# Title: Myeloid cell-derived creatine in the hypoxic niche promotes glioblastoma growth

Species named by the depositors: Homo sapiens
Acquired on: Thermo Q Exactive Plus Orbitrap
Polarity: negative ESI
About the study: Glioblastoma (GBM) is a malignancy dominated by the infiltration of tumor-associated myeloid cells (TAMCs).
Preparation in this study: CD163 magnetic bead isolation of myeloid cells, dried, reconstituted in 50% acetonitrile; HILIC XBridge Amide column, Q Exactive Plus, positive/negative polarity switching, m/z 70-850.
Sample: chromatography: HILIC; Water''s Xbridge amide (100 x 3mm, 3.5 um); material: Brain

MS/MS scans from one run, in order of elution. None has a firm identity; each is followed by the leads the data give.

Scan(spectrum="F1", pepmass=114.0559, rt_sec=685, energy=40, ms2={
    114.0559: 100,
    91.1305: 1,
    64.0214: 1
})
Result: Ion formula C5H8NO2-; adduct and structure open. This scan alone may not settle the call.

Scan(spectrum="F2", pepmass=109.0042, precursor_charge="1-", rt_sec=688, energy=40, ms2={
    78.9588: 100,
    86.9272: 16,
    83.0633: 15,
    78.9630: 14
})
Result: Likely inorganic or metal-containing ion.

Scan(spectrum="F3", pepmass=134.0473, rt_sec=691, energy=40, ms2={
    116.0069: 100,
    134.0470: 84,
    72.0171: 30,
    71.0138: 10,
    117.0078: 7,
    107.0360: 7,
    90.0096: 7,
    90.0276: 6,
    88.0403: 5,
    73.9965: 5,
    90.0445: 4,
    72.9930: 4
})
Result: Ion formula C5H4N5-; adduct and structure open. Some main peaks are unassigned, so the spectrum may be mixed. The spectrum may be mixed.

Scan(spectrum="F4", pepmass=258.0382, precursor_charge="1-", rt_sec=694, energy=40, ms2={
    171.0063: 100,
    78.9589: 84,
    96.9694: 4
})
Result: [M-H]- of C6H14NO8P; best candidate, uncertain: glycero-3-phosphoserine, NC(COP(=O)(O)OCC(O)CO)C(=O)O.
Structure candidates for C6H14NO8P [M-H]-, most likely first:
- 64% glycero-3-phosphoserine, NC(COP(=O)(O)OCC(O)CO)C(=O)O
- 5% NC(COP(=O)(O)OC(CO)CO)C(=O)O
- 31% none of these
Annotated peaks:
- 78.9589 = O3P-
- 96.9694 = H2O4P-
- 171.0063 = C3H8O6P-

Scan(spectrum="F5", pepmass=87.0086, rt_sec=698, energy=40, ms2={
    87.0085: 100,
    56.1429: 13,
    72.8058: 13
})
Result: Tentative composition C3H3O3-. This ion alone may not settle the call.

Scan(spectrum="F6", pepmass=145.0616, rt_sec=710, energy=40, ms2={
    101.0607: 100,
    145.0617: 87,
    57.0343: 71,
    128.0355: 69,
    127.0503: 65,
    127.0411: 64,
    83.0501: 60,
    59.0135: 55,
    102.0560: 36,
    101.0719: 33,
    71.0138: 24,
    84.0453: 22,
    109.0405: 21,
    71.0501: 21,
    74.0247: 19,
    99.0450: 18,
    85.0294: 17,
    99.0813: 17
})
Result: Ion formula C5H9N2O3-; adduct and structure open. The spectrum may be mixed.
Annotated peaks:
- 57.0343 = C3H5O-
- 59.0135 = C2H3O2-
- 71.0138 = C3H3O2-
- 71.0501 = C4H7O-
- 74.0247 = C2H4NO2-
- 84.0453 = C4H6NO-
- 85.0294 = C4H5O2-
- 101.0719 = C4H9N2O-
- 102.0560 = C4H8NO2-
- 109.0405 = C5H5N2O-
- 127.0503 = C5H7N2O2-
- 128.0355 = C5H6NO3-
- 145.0617 = C5H9N2O3- (precursor)

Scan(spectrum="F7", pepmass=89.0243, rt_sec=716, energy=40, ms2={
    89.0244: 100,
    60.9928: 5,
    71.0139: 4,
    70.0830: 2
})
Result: Likely formula C3H6O3 ([M-H]-, ion C3H5O3-).
Structure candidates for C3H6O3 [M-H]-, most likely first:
- 30% 3-methyloxirane-2,2-diol, CC1OC1(O)O
- 16% Lactic acid, CC(O)C(=O)O
- 7% Dihydroxyacetone, O=C(CO)CO
- 47% none of these
Annotated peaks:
- 60.9928 = CHO3-
- 71.0139 = C3H3O2-
- 89.0244 = C3H5O3- (precursor)

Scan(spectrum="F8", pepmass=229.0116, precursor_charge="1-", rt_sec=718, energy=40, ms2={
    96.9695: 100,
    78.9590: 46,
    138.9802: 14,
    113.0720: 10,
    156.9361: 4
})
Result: [M-H]- of C5H11O8P; best candidate, uncertain: Ribose-5-phosphate, O=CC(O)C(O)C(O)COP(=O)(O)O.
Structure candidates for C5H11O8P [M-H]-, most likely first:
- 58% Ribose-5-phosphate, O=CC(O)C(O)C(O)COP(=O)(O)O
- 8% Ribose 5-phosphate, O=P(O)(O)OCC1OC(O)C(O)C1O
- 34% none of these
Annotated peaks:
- 78.9590 = O3P-
- 96.9695 = H2O4P-
- 138.9802 = C2H4O5P-

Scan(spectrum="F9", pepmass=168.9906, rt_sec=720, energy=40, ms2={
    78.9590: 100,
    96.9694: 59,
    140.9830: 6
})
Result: No confident match or formula.

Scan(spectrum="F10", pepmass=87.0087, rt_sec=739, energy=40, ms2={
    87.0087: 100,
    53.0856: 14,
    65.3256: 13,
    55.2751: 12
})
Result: Ion formula C3H3O3-; adduct and structure open. This ion alone may not settle the call.

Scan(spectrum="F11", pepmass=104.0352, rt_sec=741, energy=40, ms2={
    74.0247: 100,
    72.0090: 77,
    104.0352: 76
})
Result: [M-H]- of C3H7NO3; a weak lead is SERINE, NC(CO)C(=O)O or something close to it. Class: Carboxylic acids and derivatives.
Structure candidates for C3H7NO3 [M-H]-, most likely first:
- 44% SERINE, NC(CO)C(=O)O
- 56% none of these
Annotated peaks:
- 72.0090 = C2H2NO2-
- 74.0247 = C2H4NO2-
- 104.0352 = C3H6NO3- (precursor)

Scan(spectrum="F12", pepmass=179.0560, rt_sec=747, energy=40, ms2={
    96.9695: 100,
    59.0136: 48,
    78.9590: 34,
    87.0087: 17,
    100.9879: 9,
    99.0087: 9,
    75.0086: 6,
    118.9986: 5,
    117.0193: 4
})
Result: Ion formula C6H11O6-; adduct and structure open. Some main peaks are unassigned, so the spectrum may be mixed. The spectrum may be mixed.

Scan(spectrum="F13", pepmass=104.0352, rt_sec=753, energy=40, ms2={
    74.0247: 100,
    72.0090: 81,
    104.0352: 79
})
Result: [M-H]- of C3H7NO3; a weak lead is SERINE, NC(CO)C(=O)O or something close to it.
Structure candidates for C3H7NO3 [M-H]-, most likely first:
- 44% SERINE, NC(CO)C(=O)O
- 56% none of these
Annotated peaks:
- 72.0090 = C2H2NO2-
- 74.0247 = C2H4NO2-
- 104.0352 = C3H6NO3- (precursor)

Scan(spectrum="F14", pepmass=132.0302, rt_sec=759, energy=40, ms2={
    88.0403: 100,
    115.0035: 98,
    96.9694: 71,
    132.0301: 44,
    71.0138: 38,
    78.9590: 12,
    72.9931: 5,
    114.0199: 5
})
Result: Tentative composition C4H6NO4-. The call may need more than this one scan.
Annotated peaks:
- 71.0138 = C3H3O2-
- 72.9931 = C2HO3-
- 88.0403 = C3H6NO2-
- 114.0199 = C4H4NO3-
- 115.0035 = C4H3O4-
- 132.0301 = C4H6NO4- (precursor)

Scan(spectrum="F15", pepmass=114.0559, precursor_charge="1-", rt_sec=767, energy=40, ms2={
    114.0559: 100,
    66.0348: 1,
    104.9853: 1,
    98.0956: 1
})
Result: Likely formula C5H9NO2 ([M-H]-, ion C5H8NO2-).

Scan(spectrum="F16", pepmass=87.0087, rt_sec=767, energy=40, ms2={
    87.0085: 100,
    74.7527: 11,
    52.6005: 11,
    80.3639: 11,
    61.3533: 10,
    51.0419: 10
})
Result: Ion formula C3H3O3-; adduct and structure open. This ion alone may not settle the call.

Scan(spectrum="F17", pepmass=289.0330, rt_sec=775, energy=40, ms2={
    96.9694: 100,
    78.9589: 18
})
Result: [M-H]- of C7H15O10P; best candidate, uncertain: Sedoheptulose 7-phosphate, O=C(CO)C(O)C(O)C(O)C(O)COP(=O)(O)O. Class: Organooxygen compounds.
Structure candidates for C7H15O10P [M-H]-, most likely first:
- 55% Sedoheptulose 7-phosphate, O=C(CO)C(O)C(O)C(O)C(O)COP(=O)(O)O
- 5% O=P(O)(O)OCC1OC(O)(CO)C(O)C(O)C1O
- 40% none of these
Annotated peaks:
- 78.9589 = O3P-
- 96.9694 = H2O4P-

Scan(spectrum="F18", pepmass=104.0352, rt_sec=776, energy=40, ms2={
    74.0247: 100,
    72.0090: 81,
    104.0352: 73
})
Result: Likely formula C3H7NO3 ([M-H]-, ion C3H6NO3-). Class: Carboxylic acids and derivatives. This scan alone may not settle the call.
Structure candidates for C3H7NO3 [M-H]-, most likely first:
- 43% SERINE, NC(CO)C(=O)O
- 9% 2,3-dihydroxypropanamide, NC(=O)C(O)CO
- 48% none of these
Annotated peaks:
- 72.0090 = C2H2NO2-
- 74.0247 = C2H4NO2-
- 104.0352 = C3H6NO3- (precursor)

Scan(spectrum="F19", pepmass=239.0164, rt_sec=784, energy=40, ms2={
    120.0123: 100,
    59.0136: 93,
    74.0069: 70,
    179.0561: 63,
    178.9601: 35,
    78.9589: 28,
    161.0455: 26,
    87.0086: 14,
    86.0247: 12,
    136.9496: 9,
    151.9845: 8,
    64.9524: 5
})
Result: [M-H]- of C6H12N2O4S2; best candidate, uncertain: Cystine, NC(CSSCC(N)C(=O)O)C(=O)O. The spectrum may be mixed.
Structure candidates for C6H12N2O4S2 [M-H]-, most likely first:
- 62% Cystine, NC(CSSCC(N)C(=O)O)C(=O)O
- 4% NC(CSSCC(N)C(=O)O)OC=O
- 34% none of these
Annotated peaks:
- 59.0136 = C2H3O2-
- 64.9524 = HS2-
- 74.0069 = C2H4NS-
- 86.0247 = C3H4NO2-
- 87.0086 = C3H3O3-
- 120.0123 = C3H6NO2S-
- 151.9845 = C3H6NO2S2-

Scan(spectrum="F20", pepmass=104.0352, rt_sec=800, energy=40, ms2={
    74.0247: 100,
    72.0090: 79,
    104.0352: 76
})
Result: Likely formula C3H7NO3 ([M-H]-, ion C3H6NO3-). This scan alone may not settle the call.
Structure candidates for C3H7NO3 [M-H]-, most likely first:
- 43% SERINE, NC(CO)C(=O)O
- 9% 2,3-dihydroxypropanamide, NC(=O)C(O)CO
- 48% none of these
Annotated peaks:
- 72.0090 = C2H2NO2-
- 74.0247 = C2H4NO2-
- 104.0352 = C3H6NO3- (precursor)

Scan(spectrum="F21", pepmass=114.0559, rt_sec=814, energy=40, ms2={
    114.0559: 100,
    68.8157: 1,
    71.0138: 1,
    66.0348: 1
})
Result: Likely formula C5H9NO2 ([M-H]-, ion C5H8NO2-).
Structure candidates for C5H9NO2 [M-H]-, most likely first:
- 14% Proline, O=C(O)C1CCCN1
- 11% 4-methylazetidine-2-carboxylic acid, CC1CC(C(=O)O)N1
- 8% 3-aminocyclobutane-1-carboxylic acid, NC1CC(C(=O)O)C1
- 4% 1-methylazetidine-2-carboxylic acid, CN1CCC1C(=O)O
- 4% 2-(ethenylamino)propanoic acid, C=CNC(C)C(=O)O
- 59% none of these
Annotated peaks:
- 66.0348 = C4H4N-
- 71.0138 = C3H3O2-
- 114.0559 = C5H8NO2- (precursor)

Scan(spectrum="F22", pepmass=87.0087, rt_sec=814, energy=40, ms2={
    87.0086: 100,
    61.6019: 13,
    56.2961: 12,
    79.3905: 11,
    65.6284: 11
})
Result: Tentative composition C3H3O3-. This ion alone may not settle the call.

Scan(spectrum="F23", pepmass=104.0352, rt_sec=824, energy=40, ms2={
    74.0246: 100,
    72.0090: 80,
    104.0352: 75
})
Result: [M-H]- of C3H7NO3; a weak lead is SERINE, NC(CO)C(=O)O or something close to it. Class: Carboxylic acids and derivatives.
Structure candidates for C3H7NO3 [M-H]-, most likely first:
- 44% SERINE, NC(CO)C(=O)O
- 56% none of these
Annotated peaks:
- 72.0090 = C2H2NO2-
- 74.0246 = C2H4NO2-
- 104.0352 = C3H6NO3- (precursor)

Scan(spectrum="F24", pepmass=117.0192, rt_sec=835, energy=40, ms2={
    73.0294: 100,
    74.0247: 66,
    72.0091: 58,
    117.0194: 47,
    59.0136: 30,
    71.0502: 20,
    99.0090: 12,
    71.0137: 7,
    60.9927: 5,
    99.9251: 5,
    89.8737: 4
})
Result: Ion formula C4H5O4-; adduct and structure open. The spectrum may be mixed.

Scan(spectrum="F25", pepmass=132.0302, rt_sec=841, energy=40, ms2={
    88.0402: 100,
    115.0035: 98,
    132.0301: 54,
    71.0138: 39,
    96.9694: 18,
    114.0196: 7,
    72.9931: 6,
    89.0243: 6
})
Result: Tentative composition C4H6NO4-. The call may need more than this one scan.
Annotated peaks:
- 71.0138 = C3H3O2-
- 72.9931 = C2HO3-
- 88.0402 = C3H6NO2-
- 89.0243 = C3H5O3-
- 114.0196 = C4H4NO3-
- 115.0035 = C4H3O4-
- 132.0301 = C4H6NO4- (precursor)
